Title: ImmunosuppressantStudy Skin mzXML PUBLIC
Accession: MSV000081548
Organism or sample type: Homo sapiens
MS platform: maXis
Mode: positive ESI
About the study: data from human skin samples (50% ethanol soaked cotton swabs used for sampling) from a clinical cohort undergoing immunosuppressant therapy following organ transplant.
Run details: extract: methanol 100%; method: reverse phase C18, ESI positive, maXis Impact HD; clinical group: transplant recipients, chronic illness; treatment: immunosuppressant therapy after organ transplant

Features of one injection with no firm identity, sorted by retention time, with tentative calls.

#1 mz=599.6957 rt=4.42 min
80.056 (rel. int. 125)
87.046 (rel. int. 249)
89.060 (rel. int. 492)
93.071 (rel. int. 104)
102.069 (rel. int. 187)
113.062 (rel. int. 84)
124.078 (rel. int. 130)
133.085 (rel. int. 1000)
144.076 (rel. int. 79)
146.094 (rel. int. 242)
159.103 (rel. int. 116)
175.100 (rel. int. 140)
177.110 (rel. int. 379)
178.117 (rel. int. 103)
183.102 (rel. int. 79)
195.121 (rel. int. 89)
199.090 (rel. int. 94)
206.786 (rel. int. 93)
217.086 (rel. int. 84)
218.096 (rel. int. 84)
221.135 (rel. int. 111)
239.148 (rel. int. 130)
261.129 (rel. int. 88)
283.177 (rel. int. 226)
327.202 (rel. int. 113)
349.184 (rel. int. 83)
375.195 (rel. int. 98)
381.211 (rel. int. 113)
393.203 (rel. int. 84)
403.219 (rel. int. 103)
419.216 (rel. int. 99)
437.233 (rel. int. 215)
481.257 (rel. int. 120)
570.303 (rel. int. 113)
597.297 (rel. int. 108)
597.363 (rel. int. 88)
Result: Low-mass fragments fit 159.103 C8H15O3+, 144.076 C5H10N3O2+, 89.060 C4H9O2+. Often a marker: 89.060 (polyethylene glycol unit); isomers are possible.

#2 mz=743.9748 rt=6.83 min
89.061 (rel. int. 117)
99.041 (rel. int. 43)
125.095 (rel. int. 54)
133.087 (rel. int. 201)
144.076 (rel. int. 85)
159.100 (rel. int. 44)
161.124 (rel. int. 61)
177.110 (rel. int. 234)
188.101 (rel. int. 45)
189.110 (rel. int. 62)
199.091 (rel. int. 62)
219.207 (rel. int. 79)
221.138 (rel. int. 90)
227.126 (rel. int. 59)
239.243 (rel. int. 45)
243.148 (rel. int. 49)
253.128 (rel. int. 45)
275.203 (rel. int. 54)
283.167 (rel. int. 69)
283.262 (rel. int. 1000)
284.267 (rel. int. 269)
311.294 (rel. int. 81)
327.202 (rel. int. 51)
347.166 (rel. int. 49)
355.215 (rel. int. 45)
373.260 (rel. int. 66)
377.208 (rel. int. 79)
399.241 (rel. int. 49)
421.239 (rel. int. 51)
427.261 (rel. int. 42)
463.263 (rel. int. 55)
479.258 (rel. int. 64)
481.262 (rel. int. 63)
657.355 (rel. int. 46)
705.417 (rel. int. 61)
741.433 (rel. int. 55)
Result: Low-mass fragments fit 144.076 C5H10N3O2+.

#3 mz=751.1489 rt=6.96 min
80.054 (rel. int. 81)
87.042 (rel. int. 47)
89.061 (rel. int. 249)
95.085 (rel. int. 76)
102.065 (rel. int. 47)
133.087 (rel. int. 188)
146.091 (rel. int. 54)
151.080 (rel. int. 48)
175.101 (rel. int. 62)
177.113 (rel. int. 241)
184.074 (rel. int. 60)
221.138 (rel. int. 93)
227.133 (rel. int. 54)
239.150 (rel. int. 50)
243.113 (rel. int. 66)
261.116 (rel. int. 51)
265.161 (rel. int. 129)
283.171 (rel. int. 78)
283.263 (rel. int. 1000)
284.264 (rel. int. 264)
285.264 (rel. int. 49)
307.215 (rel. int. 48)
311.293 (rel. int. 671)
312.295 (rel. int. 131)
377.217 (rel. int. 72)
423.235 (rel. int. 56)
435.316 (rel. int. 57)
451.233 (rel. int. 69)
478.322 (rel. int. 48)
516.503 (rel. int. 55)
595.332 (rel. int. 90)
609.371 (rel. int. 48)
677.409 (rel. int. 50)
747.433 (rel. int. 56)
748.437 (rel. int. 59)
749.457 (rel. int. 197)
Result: Low-mass fragments fit 89.061 C4H9O2+. Often a marker: 89.061 (polyethylene glycol unit); isomers are possible.

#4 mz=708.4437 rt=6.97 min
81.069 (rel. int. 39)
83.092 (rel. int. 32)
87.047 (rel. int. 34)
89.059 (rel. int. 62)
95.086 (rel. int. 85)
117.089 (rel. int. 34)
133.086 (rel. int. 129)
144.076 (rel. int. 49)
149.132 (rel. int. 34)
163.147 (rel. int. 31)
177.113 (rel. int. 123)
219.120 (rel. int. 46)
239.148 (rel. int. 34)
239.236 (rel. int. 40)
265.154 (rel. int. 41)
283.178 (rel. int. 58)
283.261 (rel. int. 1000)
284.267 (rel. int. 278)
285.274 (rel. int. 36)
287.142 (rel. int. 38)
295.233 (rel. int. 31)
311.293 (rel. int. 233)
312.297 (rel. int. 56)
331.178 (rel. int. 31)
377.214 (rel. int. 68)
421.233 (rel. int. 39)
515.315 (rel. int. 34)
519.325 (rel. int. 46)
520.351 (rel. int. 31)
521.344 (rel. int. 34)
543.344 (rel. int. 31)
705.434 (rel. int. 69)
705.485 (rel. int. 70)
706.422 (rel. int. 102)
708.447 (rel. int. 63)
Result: Low-mass fragments fit 95.086 C7H11+, 89.059 C4H9O2+.

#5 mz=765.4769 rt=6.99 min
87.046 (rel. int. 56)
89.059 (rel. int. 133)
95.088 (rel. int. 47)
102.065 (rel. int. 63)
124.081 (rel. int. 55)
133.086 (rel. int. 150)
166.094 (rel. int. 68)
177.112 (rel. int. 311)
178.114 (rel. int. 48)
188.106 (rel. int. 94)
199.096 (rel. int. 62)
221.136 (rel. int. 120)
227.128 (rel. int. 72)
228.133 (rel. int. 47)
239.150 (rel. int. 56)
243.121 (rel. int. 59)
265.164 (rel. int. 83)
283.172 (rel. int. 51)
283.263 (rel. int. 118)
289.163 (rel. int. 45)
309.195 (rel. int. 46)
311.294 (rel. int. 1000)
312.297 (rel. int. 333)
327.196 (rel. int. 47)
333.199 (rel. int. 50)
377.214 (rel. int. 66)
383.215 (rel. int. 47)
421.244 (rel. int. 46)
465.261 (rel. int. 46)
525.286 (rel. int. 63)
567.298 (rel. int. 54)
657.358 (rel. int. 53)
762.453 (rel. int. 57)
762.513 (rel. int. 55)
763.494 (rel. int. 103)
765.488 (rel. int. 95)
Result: Low-mass fragments fit 89.059 C4H9O2+.

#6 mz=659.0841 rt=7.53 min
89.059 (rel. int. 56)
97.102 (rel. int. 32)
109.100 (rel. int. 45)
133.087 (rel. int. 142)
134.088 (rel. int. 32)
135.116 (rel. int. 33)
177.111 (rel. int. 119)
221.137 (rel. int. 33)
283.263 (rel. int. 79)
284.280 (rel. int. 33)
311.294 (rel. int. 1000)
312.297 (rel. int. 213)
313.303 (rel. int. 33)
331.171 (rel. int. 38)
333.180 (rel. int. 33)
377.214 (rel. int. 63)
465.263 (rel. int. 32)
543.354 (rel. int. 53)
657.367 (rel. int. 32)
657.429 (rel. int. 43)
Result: Low-mass fragments fit 89.059 C4H9O2+.

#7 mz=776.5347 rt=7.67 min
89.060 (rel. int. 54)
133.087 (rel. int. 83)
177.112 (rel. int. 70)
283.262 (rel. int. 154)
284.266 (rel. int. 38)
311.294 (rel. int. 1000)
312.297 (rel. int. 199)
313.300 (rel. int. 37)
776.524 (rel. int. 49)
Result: Low-mass fragments fit 89.060 C4H9O2+.

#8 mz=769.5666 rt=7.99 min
89.059 (rel. int. 65) [C4H9O2+]
131.070 (rel. int. 31)
133.087 (rel. int. 104)
177.112 (rel. int. 88) [C8H17O4+]
210.115 (rel. int. 31)
221.136 (rel. int. 39)
283.263 (rel. int. 981)
284.265 (rel. int. 144)
285.267 (rel. int. 32)
311.294 (rel. int. 1000)
312.297 (rel. int. 220)
313.302 (rel. int. 41)
333.188 (rel. int. 40)
377.217 (rel. int. 59) [C18H33O8+]
639.367 (rel. int. 35)
Result: Tentative composition C40H81O13+.

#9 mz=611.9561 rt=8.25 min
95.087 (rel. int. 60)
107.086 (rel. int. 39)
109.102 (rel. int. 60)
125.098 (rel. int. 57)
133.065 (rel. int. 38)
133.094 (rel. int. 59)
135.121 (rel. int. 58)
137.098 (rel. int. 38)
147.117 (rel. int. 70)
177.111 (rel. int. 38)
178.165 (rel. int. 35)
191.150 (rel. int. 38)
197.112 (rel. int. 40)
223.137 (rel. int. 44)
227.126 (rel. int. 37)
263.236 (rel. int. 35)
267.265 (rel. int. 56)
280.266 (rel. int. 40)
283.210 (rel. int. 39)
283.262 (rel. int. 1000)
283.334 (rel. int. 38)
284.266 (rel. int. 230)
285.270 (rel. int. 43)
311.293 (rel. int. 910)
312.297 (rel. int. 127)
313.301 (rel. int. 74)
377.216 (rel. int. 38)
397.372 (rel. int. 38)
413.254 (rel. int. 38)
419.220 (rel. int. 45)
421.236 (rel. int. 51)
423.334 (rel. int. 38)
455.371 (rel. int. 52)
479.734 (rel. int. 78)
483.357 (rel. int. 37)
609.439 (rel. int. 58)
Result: Low-mass fragments fit 147.117 C11H15+, 109.102 C8H13+.

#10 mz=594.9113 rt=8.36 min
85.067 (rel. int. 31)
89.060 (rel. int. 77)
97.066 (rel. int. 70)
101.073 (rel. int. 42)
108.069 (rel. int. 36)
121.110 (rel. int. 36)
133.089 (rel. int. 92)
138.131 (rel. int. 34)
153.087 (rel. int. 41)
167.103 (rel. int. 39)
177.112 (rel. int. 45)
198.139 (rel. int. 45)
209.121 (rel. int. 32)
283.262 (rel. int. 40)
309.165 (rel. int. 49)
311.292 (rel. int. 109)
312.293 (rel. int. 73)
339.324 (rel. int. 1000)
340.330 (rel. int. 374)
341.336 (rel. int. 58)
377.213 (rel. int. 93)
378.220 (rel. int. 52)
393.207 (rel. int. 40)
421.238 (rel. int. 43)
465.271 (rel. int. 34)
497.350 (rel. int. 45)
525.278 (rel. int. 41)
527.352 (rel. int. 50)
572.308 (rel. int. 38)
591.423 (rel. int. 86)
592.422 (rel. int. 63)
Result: Low-mass fragments fit 97.066 C6H9O+, 89.060 C4H9O2+.

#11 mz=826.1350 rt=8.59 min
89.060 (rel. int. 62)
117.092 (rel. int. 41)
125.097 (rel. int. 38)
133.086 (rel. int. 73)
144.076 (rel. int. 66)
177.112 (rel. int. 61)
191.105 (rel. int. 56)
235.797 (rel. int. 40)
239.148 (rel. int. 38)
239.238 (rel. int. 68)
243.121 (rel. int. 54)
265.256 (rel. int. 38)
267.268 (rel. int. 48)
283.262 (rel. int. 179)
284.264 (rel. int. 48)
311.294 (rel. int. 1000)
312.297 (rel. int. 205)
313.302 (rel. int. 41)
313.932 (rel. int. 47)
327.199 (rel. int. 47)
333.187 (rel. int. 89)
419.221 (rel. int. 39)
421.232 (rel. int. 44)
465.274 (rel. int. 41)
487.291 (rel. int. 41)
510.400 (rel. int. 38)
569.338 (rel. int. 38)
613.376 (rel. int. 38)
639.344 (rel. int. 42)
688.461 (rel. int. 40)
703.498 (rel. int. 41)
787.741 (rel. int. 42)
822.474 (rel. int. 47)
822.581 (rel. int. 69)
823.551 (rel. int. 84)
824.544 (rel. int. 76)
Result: Low-mass fragments fit 144.076 C5H10N3O2+, 89.060 C4H9O2+.
